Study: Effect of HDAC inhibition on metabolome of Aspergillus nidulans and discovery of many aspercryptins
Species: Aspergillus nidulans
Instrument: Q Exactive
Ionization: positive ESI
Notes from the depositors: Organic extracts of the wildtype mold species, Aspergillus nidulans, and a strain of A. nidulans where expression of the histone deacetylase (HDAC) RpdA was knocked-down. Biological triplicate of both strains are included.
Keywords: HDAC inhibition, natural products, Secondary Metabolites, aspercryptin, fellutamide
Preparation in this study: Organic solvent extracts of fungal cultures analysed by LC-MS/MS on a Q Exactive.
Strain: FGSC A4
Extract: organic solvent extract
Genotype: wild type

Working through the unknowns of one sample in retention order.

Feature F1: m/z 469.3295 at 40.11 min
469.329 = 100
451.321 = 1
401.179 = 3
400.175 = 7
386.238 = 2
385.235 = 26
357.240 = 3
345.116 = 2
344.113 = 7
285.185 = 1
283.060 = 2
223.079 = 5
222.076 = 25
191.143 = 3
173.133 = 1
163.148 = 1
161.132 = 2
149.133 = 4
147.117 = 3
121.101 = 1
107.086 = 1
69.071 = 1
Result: C28H46NaO4+; most likely C28H46O4 as [M+Na]+. No structure assigned.

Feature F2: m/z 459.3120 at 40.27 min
459.311 = 8 "precursor"
441.300 = 43 "C28H41O4+"
423.289 = 84 "C28H39O3+"
413.305 = 44 "C27H41O3+"
411.289 = 17 "C27H39O3+"
405.279 = 13 "C28H37O2+"
395.295 = 30 "C27H39O2+"
331.227 = 9 "C21H31O3+"
322.152 = 9
261.149 = 11 "C16H21O3+"
243.138 = 28 "C16H19O2+"
225.127 = 39 "C16H17O+"
223.060 = 13 "C11H11O5+"
215.143 = 8 "C15H19O+"
213.128 = 10 "C15H17O+"
165.164 = 20 "C12H21+"
163.148 = 13 "C12H19+"
123.117 = 8 "C9H15+"
99.081 = 13 "C6H11O+"
95.086 = 10 "C7H11+"
81.071 = 27 "C6H9+"
71.086 = 100 "C5H11+"
Result: Best ion formula, uncertain: C28H43O5+.
Ranked candidates for C28H42O5 [M+H]+: Strophasterol C, CC(C)C(C)C(=O)C1CCC(C2(C)CCC3=C(C2=O)C(O)C2OC24CC(O)CCC34C)C1C 10%; not listed 90%

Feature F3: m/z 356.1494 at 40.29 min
356.149 = 46 "precursor"
339.032 = 5
337.252 = 4
337.216 = 4
337.180 = 4
300.087 = 46 "C16H14NO5+"
296.173 = 6
295.169 = 17
284.064 = 5
283.060 = 100 "C16H11O5+"
277.031 = 3
267.174 = 8
255.065 = 6 "C15H11O4+"
249.185 = 73
249.164 = 5 "C19H21+"
249.091 = 6 "C17H13O2+"
225.127 = 3
221.096 = 6 "C16H13O+"
206.118 = 8 "C12H16NO2+"
177.091 = 18 "C11H13O2+"
176.120 = 8
161.096 = 12 "C11H13O+"
Result: C20H22NO5+; most likely C20H21NO5 as [M+H]+. No structure assigned.

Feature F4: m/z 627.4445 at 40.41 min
582.386 = 50 "C29H52N5O7+"
564.376 = 18 "C29H50N5O6+"
554.391 = 64 "C28H52N5O6+"
537.365 = 31 "C28H49N4O6+"
511.349 = 100 "C26H47N4O6+"
493.338 = 22 "C26H45N4O5+"
469.302 = 43 "C23H41N4O6+"
441.308 = 19 "C22H41N4O5+"
440.312 = 90 "C23H42N3O5+"
436.317 = 50
422.301 = 60
398.265 = 24
341.243 = 30
327.228 = 71 "C17H31N2O4+"
323.233 = 89 "C18H31N2O3+"
309.217 = 93 "C17H29N2O3+"
285.206 = 21 "C16H29O4+"
242.175 = 26 "C13H24NO3+"
241.180 = 22 "C14H25O3+"
185.129 = 28 "C9H17N2O2+"
86.097 = 62 "C5H12N+"
72.082 = 46 "C4H10N+"
Result: Tentatively CCCCCCCC1CC(=O)NCC(=O)NC(C(C)C)C(=O)NC(CC(C)C)C(=O)NC(C)C(=O)NC(C(C)C)C(=O)O1 or a related isomer (C31H55N5O7, [M+NH4]+). Likely class: Peptidomimetics.

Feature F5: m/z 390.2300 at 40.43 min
373.184 = 9
355.190 = 28 "C22H27O4+"
345.206 = 15 "C21H29O4+"
337.180 = 30 "C22H25O3+"
327.195 = 26 "C21H27O3+"
313.180 = 18 "C20H25O3+"
309.185 = 16 "C21H25O2+"
296.173 = 9
295.169 = 100 "C20H23O2+"
285.185 = 22 "C19H25O2+"
281.190 = 6 "C20H25O+"
267.174 = 49 "C19H23O+"
253.159 = 8 "C18H21O+"
249.164 = 14 "C19H21+"
239.143 = 16 "C17H19O+"
223.148 = 6 "C17H19+"
209.132 = 5 "C16H17+"
187.097 = 5 "C9H15O4+"
167.034 = 9 "C8H7O4+"
149.023 = 48 "C8H5O3+"
114.092 = 6
71.086 = 7 "C5H11+"
Result: C22H32NO5+; most likely C22H28O5 as [M+NH4]+. No structure assigned.

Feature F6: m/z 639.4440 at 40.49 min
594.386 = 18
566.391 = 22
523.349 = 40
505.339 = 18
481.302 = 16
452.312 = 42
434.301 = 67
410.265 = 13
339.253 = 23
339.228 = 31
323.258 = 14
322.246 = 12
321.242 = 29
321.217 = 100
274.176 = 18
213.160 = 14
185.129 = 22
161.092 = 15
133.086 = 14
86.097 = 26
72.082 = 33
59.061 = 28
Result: Tentative formulas, best first: C32H59N6O7+ (score 0.09, explains 100%). Neutral losses: C2H7N to 594.386. By mass alone: 161.092 C6H13N2O3+, 133.086 C6H13O3+, 86.097 C5H12N+, 72.082 C4H10N+, 59.061 C2H7N2+.

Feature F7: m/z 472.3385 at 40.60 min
341.244 = 3
242.175 = 44 "C13H24NO3+"
231.170 = 23 "C11H23N2O3+"
157.097 = 2
132.102 = 4 "C6H14NO2+"
129.102 = 2
86.097 = 3
72.081 = 100 "C4H10N+"
Result: C24H46N3O6+; most likely C24H45N3O6 as [M+H]+. No structure assigned.

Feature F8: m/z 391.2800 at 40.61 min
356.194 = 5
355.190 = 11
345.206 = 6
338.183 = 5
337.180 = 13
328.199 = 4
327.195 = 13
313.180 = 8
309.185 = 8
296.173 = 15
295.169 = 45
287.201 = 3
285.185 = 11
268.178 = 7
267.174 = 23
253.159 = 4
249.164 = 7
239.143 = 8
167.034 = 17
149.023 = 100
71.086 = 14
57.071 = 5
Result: By mass alone: 71.086 C5H11+, 57.071 C4H9+.

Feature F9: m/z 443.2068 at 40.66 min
443.207 = 63 "precursor"
425.303 = 34
425.196 = 100 "C25H29O6+"
424.321 = 36
407.293 = 42
407.185 = 35 "C25H27O5+"
393.206 = 66
365.211 = 47 "C24H29O3+"
345.169 = 62 "C20H25O5+"
337.253 = 79
325.180 = 100 "C21H25O3+"
310.670 = 40
307.169 = 77 "C21H23O2+"
211.112 = 32 "C15H15O+"
209.117 = 71 "C12H17O3+"
191.107 = 43 "C12H15O2+"
191.070 = 39 "C11H11O3+"
185.132 = 32 "C14H17+"
165.164 = 54 "C12H21+"
147.117 = 31 "C11H15+"
111.081 = 41 "C7H11O+"
81.070 = 63 "C6H9+"
Result: C25H31O7+; most likely C25H30O7 as [M+H]+. No structure assigned.

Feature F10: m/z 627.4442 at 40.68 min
582.386 = 41 "C29H52N5O7+"
554.391 = 48 "C28H52N5O6+"
537.365 = 23 "C28H49N4O6+"
511.349 = 96 "C26H47N4O6+"
493.338 = 26 "C26H45N4O5+"
469.302 = 31 "C23H41N4O6+"
440.312 = 85
436.317 = 16
422.301 = 83
398.265 = 22
394.306 = 18
341.243 = 15
327.228 = 62
323.233 = 37
309.217 = 100
301.141 = 48
274.176 = 13 "C12H24N3O4+"
241.180 = 13 "C14H25O3+"
185.129 = 25 "C9H17N2O2+"
161.092 = 18 "C6H13N2O3+"
86.097 = 53 "C5H12N+"
72.082 = 23 "C4H10N+"
Result: Tentatively CCCCCCCC1CC(=O)NCC(=O)NC(C(C)C)C(=O)NC(CC(C)C)C(=O)NC(C)C(=O)NC(C(C)C)C(=O)O1 or a related isomer (C31H55N5O7, [M+NH4]+). Likely class: Peptidomimetics.

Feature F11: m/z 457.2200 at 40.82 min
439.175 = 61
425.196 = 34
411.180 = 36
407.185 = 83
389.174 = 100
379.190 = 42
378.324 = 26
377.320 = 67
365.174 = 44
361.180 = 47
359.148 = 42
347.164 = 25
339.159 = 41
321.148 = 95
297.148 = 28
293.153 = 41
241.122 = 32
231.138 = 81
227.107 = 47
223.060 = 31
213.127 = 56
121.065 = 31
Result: Probably not a sample metabolite as such: calcium adduct ion, CaC17H39NO10+.

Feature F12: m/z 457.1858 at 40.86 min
457.186 = 42 "precursor"
439.176 = 55 "C25H27O7+"
425.196 = 37
411.180 = 34 "C24H27O6+"
407.185 = 84
389.175 = 100
379.190 = 48 "C24H27O4+"
378.324 = 27
377.320 = 59
365.175 = 46 "C23H25O4+"
361.180 = 52 "C24H25O3+"
359.148 = 38
339.159 = 38 "C21H23O4+"
321.148 = 89 "C21H21O3+"
297.148 = 27 "C19H21O3+"
293.153 = 40 "C20H21O2+"
241.122 = 30 "C16H17O2+"
231.138 = 83 "C15H19O2+"
227.107 = 41 "C15H15O2+"
223.060 = 29 "C11H11O5+"
213.127 = 56 "C15H17O+"
121.065 = 27 "C8H9O+"
Result: Composition C25H29O8+; not identified further.

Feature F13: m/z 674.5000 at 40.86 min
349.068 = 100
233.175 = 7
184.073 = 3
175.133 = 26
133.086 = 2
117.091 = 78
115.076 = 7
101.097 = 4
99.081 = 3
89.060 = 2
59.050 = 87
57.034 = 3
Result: By mass alone: 117.091 C6H13O2+, 115.076 C6H11O2+, 59.050 C3H7O+.

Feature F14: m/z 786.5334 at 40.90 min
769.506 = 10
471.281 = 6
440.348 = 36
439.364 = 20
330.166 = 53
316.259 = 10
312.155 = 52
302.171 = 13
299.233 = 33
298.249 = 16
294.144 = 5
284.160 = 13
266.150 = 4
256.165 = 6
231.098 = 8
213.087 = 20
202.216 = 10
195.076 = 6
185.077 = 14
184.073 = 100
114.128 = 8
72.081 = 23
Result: By mass alone: 114.128 C7H16N+, 72.081 C4H10N+.

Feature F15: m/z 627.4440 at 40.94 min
582.386 = 42 "C29H52N5O7+"
554.391 = 48 "C28H52N5O6+"
537.365 = 24 "C28H49N4O6+"
511.349 = 100 "C26H47N4O6+"
493.338 = 28 "C26H45N4O5+"
469.302 = 38 "C23H41N4O6+"
441.308 = 23 "C22H41N4O5+"
440.312 = 92
422.301 = 73
398.265 = 34
394.306 = 16
338.252 = 15
337.248 = 46
327.228 = 61
309.217 = 94
301.141 = 47
238.180 = 14 "C14H24NO2+"
213.160 = 20 "C11H21N2O2+"
185.128 = 30 "C9H17N2O2+"
161.092 = 18 "C6H13N2O3+"
86.097 = 51 "C5H12N+"
72.082 = 54 "C4H10N+"
Result: Tentatively CCCCCCCC1CC(=O)NCC(=O)NC(C(C)C)C(=O)NC(CC(C)C)C(=O)NC(C)C(=O)NC(C(C)C)C(=O)O1 or a related isomer (C31H55N5O7, [M+NH4]+). Likely class: Peptidomimetics.

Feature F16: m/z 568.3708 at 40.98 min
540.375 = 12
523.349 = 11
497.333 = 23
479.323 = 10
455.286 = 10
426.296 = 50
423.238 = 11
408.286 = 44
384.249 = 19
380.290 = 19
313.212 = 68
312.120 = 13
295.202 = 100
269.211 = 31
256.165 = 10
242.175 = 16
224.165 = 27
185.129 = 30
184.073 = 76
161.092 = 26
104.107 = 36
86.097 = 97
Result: Neutral losses: CH3NO to 523.349. By mass alone: 161.092 C6H13N2O3+, 104.107 C5H14NO+, 86.097 C5H12N+.

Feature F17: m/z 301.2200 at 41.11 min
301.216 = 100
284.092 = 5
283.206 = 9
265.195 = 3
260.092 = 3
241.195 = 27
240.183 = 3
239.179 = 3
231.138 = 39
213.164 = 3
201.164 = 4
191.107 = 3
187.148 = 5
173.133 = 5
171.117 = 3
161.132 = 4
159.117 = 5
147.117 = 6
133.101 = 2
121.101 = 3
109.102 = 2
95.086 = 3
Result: By mass alone: 109.102 C8H13+, 95.086 C7H11+.

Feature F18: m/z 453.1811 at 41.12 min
421.154 = 22 "C27H21N2O3+"
397.118 = 4 "C24H17N2O4+"
394.163 = 8
393.159 = 100 "C26H21N2O2+"
385.118 = 5 "C23H17N2O4+"
375.149 = 3
365.165 = 18 "C25H21N2O+"
365.092 = 17 "C23H13N2O3+"
357.087 = 2
337.170 = 4 "C24H21N2+"
337.097 = 12 "C22H13N2O2+"
325.097 = 4
313.097 = 2
309.102 = 7 "C21H13N2O+"
285.206 = 5
276.102 = 13 "C18H14NO2+"
264.102 = 5 "C17H14NO2+"
248.107 = 11 "C17H14NO+"
241.180 = 10
236.107 = 4 "C16H14NO+"
216.066 = 6 "C12H10NO3+"
197.154 = 5
Result: C28H25N2O4+; most likely C28H24N2O4 as [M+H]+. No structure assigned.

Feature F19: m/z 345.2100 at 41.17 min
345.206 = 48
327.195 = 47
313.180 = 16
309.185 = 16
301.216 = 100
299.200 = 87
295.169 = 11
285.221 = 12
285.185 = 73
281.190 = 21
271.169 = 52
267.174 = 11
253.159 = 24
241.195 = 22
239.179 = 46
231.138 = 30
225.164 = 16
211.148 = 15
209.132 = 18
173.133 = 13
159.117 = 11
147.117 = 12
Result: By mass alone: 173.133 C13H17+, 159.117 C12H15+, 147.117 C11H15+.

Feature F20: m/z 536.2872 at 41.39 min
437.218 = 25 "C24H29N4O4+"
415.036 = 9
346.212 = 13 "C19H28N3O3+"
338.150 = 16 "C19H20N3O3+"
325.237 = 15
321.123 = 7
316.165 = 10 "C17H22N3O3+"
299.062 = 40
290.150 = 36 "C15H20N3O3+"
281.211 = 8 "C17H29O3+"
275.118 = 7 "C18H15N2O+"
247.144 = 100 "C14H19N2O2+"
219.149 = 60 "C13H19N2O+"
199.144 = 23 "C10H19N2O2+"
174.055 = 24 "C10H8NO2+"
171.149 = 13 "C9H19N2O+"
167.055 = 11
163.087 = 8 "C9H11N2O+"
146.060 = 12 "C9H8NO+"
120.081 = 22 "C8H10N+"
117.102 = 13 "C5H13N2O+"
72.081 = 47 "C4H10N+"
Result: C29H38N5O5+; most likely C29H37N5O5 as [M+H]+. No structure assigned.

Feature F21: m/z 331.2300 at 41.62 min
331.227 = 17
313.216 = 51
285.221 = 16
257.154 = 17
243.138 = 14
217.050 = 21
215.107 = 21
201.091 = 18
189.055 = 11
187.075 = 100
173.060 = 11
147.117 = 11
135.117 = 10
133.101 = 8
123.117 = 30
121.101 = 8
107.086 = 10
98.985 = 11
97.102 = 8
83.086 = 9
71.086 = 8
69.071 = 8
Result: By mass alone: 123.117 C9H15+, 121.101 C9H13+, 107.086 C8H11+, 97.102 C7H13+, 83.086 C6H11+, 71.086 C5H11+, 69.071 C5H9+.

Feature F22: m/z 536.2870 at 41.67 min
437.218 = 25 "C24H29N4O4+"
389.218 = 4 "C20H29N4O4+"
346.212 = 12 "C19H28N3O3+"
344.160 = 6 "C18H22N3O4+"
338.150 = 18 "C19H20N3O3+"
321.123 = 8
316.165 = 10 "C17H22N3O3+"
301.191 = 6
299.062 = 6
290.150 = 37 "C15H20N3O3+"
275.118 = 6
248.148 = 4
247.144 = 100 "C14H19N2O2+"
219.149 = 64 "C13H19N2O+"
199.144 = 22 "C10H19N2O2+"
174.055 = 24 "C10H8NO2+"
171.149 = 13 "C9H19N2O+"
163.087 = 8 "C9H11N2O+"
146.060 = 14 "C9H8NO+"
120.081 = 23 "C8H10N+"
117.102 = 13 "C5H13N2O+"
72.081 = 50 "C4H10N+"
Result: C29H38N5O5+; most likely C29H37N5O5 as [M+H]+. No structure assigned.
